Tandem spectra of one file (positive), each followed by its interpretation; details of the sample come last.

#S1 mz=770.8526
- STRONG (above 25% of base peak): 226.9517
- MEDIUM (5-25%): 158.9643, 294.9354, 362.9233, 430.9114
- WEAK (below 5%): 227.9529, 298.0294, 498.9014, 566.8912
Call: Reads as salt cluster ion (C11H7O18F6Na10+). A better scan would help confirm this. Confidence 0.88. Retention 0.3 min.

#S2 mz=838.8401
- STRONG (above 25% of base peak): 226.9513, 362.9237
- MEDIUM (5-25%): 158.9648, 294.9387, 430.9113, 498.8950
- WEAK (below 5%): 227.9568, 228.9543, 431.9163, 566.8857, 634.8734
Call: Reads as salt cluster ion (C12H8O20F6Na11+). Confidence 0.89. Retention 0.3 min.

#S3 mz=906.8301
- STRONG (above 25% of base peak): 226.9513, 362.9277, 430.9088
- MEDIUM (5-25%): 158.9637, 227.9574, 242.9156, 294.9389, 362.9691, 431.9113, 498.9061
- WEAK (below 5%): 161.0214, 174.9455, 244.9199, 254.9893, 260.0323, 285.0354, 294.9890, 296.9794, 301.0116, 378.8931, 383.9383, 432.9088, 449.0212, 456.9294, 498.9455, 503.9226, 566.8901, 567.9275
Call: Reads as salt cluster ion (C13H13O26Na14+). Confidence 0.90. Retention 0.4 min.

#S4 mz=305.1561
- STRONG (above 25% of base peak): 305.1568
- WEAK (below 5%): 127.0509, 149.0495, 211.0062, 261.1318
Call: Likely Hexaethylene glycol, OCCOCCOCCOCCOCCOCCO (C12H26O7, [M+Na]+). Retention 2.1 min.

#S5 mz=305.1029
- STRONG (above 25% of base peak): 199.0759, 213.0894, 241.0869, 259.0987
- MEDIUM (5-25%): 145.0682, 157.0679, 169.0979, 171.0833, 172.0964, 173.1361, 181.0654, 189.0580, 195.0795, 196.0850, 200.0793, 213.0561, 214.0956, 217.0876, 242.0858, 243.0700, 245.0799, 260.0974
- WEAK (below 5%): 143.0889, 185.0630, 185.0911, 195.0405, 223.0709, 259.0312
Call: C16H17O6+; most likely C16H16O6 as [M+H]+. No structure assigned. Confidence 0.77. Retention 3.2 min.
Peak formulas, by exact mass: 181.0654 = C13H9O+ | 195.0795 = C14H11O+ | 199.0759 = C13H11O2+ | 213.0561 = C13H9O3+ loss of C3H8O3 | 213.0894 = C14H13O2+ loss of C2H4O4 | 217.0876 = C13H13O3+ loss of C3H4O3 | 241.0869 = C15H13O3+ loss of CH2O2 + H2O | 245.0799 = C14H13O4+ loss of C2H4O2

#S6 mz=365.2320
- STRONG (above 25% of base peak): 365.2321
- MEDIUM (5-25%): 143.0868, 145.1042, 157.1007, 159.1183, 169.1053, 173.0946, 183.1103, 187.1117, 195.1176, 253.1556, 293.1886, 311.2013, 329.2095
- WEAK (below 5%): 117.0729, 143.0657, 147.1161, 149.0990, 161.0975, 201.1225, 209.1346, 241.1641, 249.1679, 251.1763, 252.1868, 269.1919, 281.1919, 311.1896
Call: C21H33O5+; most likely C21H32O5 as [M+H]+. No structure assigned. Retention 3.2 min.

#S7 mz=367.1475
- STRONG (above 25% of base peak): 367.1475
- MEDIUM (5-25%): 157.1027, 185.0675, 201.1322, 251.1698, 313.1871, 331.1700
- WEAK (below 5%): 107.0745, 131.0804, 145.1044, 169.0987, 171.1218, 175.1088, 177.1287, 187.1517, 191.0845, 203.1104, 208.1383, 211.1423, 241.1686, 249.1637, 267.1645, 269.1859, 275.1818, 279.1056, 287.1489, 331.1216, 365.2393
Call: Neutral losses: HCl to 331.1700. By mass alone: 131.0804 C5H11N2O2+. No formula scored well. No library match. Retention 3.3 min.

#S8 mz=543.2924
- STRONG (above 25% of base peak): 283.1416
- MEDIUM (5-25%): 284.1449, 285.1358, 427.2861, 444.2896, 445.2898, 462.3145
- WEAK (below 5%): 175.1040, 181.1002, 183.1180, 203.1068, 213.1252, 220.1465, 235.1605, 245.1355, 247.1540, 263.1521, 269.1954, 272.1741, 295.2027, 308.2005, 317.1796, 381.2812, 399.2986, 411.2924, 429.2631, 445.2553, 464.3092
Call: Best ion formula, uncertain: C30H40N4NaO4+. Another ion of the same compound would help confirm this. Confidence 0.71. Retention 3.3 min.
Peak formulas, by exact mass: 444.2896 = C28H39NNaO2+ loss of C2HN3O2 | 445.2898 = C26H38N4NaO+ loss of C4H2O3 | 462.3145 = C29H40N3O2+ loss of CNNaO2

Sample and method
Source given for the study: animalia
Acquired on: maXis
Preparation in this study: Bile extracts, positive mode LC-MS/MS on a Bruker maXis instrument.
Method: positive mode LC-MS/MS, maXis
Material: bile
Data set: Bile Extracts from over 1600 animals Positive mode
Keywords: Bile Acids, Animals, Bile Salts
